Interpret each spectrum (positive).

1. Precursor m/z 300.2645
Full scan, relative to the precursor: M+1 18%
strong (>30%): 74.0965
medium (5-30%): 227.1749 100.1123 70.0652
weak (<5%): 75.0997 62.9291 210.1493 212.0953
Formula candidates: C16H34N3O2+, score 0.66. The first would be C16H33N3O2 as [M+H]+. If C16H34N3O2+: fragment formulas: 227.1749 C12H23N2O2+, 100.1123 C6H14N+, 74.0965 C4H12N+, 70.0652 C4H8N+. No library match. Observed at 755 s. CE 53.

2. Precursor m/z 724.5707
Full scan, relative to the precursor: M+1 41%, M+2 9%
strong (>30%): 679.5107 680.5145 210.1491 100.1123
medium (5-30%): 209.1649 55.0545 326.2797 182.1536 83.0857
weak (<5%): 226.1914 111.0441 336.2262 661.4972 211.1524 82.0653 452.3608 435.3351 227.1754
Fragments with one fitting formula: 100.1123 C6H14N+, 83.0857 C6H11+, 55.0545 C4H7+. Formula: undetermined. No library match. Observed at 757 s. CE 53.

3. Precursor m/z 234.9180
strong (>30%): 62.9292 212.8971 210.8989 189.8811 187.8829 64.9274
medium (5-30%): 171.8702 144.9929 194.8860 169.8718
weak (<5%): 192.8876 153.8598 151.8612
Likely inorganic or metal-containing ion. Estimated probability 0.80. The spectrum may be mixed. Observed at 758 s. CE 53.

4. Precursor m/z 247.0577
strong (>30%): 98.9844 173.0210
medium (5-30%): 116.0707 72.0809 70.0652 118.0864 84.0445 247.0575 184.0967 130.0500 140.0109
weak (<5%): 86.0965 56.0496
Fragments with one fitting formula: 130.0500 C5H8NO3+, 118.0864 C5H12NO2+, 116.0707 C5H10NO2+, 84.0445 C4H6NO+, 72.0809 C4H10N+, 70.0652 C4H8N+. Formula: undetermined. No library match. The spectrum may be mixed. Observed at 759 s. CE 53.

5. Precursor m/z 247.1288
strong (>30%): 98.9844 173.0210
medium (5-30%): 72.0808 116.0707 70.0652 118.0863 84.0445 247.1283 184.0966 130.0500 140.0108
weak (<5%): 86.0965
Likely formula C10H18N2O5 ([M+H]+, ion C10H19N2O5+). The spectrum may be mixed. Observed at 759 s. CE 53.

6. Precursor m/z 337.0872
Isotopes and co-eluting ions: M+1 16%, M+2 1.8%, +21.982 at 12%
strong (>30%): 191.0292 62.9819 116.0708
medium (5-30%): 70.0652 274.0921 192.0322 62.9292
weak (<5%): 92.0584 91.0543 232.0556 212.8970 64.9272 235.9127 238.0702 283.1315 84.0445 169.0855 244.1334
Losses from the precursor: C6H10O4 to 191.0292. Fragments with one fitting formula: 116.0708 C5H10NO2+, 70.0652 C4H8N+. Formula: undetermined. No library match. Observed at 759 s. CE 53.

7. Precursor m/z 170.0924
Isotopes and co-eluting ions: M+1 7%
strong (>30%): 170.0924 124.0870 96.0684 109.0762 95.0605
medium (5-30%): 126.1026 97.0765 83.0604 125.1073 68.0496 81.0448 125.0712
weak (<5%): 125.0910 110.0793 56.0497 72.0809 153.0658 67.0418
[M+H]+ of C7H11N3O2; best candidate, uncertain: 3-methylhistidine, Cn1cncc1CC(N)C(=O)O. Class: Carboxylic acids and derivatives. Estimated probability 0.58. Observed at 761 s. CE 53.
Peak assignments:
- 170.0924: precursor
- 126.1026: C6H12N3+ (loss of CO2)
- 125.0712: C6H9N2O+ (loss of CH3NO)
- 124.0870: C6H10N3+ (loss of CH2O2)
- 109.0762: C6H9N2+ (loss of CH3NO2)
- 97.0765: C5H9N2+ (loss of C2H3NO2)
- 95.0605: C5H7N2+ (loss of C2H5NO2)
- 83.0604: C4H7N2+ (loss of C3H5NO2)
- 81.0448: C4H5N2+ (loss of C3H7NO2)
- 68.0496: C4H6N+
- 56.0497: C3H6N+
Possible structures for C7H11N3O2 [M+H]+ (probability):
- 3-methylhistidine, Cn1cncc1CC(N)C(=O)O, p=0.58
- 1-Methyl-L-histidine, Cn1cnc(CC(N)C(=O)O)c1, p=0.19
- other, p=0.23

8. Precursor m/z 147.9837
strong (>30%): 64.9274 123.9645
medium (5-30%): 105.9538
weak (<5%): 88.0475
Likely inorganic or metal-containing ion. Estimated probability 0.80. Observed at 761 s. CE 53.

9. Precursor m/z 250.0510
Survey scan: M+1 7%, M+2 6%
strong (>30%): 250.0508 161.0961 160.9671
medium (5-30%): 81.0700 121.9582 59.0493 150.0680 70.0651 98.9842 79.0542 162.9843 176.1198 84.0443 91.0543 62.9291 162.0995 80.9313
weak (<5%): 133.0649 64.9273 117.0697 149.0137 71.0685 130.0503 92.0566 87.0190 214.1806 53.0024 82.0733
Fragments with one fitting formula: 130.0503 C5H8NO3+, 84.0443 C4H6NO+, 70.0651 C4H8N+, 59.0493 C3H7O+. Formula: undetermined. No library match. Observed at 762 s. CE 53.

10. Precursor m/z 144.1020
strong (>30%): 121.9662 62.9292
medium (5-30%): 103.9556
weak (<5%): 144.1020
Ion formula probably C7H14NO2+. Some main peaks are unassigned, so the spectrum may be mixed. Observed at 765 s. CE 53.

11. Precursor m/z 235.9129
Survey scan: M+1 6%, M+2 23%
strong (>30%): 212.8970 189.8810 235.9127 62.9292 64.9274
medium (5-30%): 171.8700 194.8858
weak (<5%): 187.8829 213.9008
Likely inorganic or metal-containing ion. Estimated probability 0.80. Observed at 766 s. CE 53.

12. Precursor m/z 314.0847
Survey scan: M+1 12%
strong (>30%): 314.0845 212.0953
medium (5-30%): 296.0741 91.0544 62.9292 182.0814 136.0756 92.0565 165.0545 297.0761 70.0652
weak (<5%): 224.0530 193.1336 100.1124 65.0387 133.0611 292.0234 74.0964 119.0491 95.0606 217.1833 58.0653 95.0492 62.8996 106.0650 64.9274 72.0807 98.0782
Losses from the precursor: H2O to 296.0741. Fragments with one fitting formula: 136.0756 C8H10NO+, 106.0650 C7H8N+, 100.1124 C6H14N+, 95.0606 C5H7N2+, 95.0492 C6H7O+, 91.0544 C7H7+, 74.0964 C4H12N+, 72.0807 C4H10N+, 70.0652 C4H8N+, 65.0387 C5H5+, 58.0653 C3H8N+. Formula: undetermined. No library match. Observed at 767 s. CE 53.

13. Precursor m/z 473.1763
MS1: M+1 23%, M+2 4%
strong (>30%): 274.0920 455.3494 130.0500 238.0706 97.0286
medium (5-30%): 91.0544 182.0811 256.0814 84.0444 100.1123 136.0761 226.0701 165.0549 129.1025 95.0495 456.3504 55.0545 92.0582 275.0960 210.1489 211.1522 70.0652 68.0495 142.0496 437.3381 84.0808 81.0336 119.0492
Fragments with one fitting formula: 142.0496 C6H8NO3+, 136.0761 C8H10NO+, 130.0500 C5H8NO3+, 129.1025 C6H13N2O+, 100.1123 C6H14N+, 97.0286 C5H5O2+, 95.0495 C6H7O+, 91.0544 C7H7+, 84.0808 C5H10N+, 84.0444 C4H6NO+, 81.0336 C5H5O+, 70.0652 C4H8N+, 68.0495 C4H6N+, 55.0545 C4H7+. Formula: undetermined. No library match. Observed at 767 s. CE 53.

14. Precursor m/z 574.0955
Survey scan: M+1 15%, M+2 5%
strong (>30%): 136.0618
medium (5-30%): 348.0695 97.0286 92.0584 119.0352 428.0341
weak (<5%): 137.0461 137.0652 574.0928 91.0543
Likely formula C16H25N5O14P2 ([M+H]+, ion C16H26N5O14P2+). Class: Purine nucleotides. Estimated probability 0.97. Observed at 768 s. CE 53.
Peak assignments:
- 574.0928: precursor
- 348.0695: C9H19NO11P+
- 137.0461: C5H5N4O+
- 136.0618: C5H6N5+
- 119.0352: C5H3N4+
- 97.0286: C5H5O2+
Possible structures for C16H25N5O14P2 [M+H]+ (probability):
- CC1OC(OP(=O)(O)OP(=O)(O)OCC2OC(n3cnc4c(N)ncnc43)C(O)C2O)C(O)C(O)C1O, p=0.17
- CC(OP(=O)(OCC1OC(n2cnc3c(N)ncnc32)C(O)C1O)OP(=O)(O)O)C(O)C(O)C(O)C=O, p=0.04
- other, p=0.79

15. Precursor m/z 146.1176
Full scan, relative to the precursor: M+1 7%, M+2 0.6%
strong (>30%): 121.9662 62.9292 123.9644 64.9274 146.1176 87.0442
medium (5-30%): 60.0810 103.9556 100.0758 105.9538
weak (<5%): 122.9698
Ion formula C7H16NO2+; adduct and structure open. Some main peaks are unassigned, so the spectrum may be mixed. Observed at 769 s. CE 53.

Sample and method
Mass spectrometer: Thermo Q Exactive Orbitrap
Method: MS/MS positive mode
Run type: pooled QC
Sample metadata: chromatography: HILIC; SeQuant ZIC-pHILIC (150 x 4.2 mm, 5 um); material: Cultured cells
Study: Chemoresistant Cancer Cell Lines are Characterized by Migratory, Amino Acid Metabolism, Protein Catabolism and IFN1 Signalling Perturbations
Repository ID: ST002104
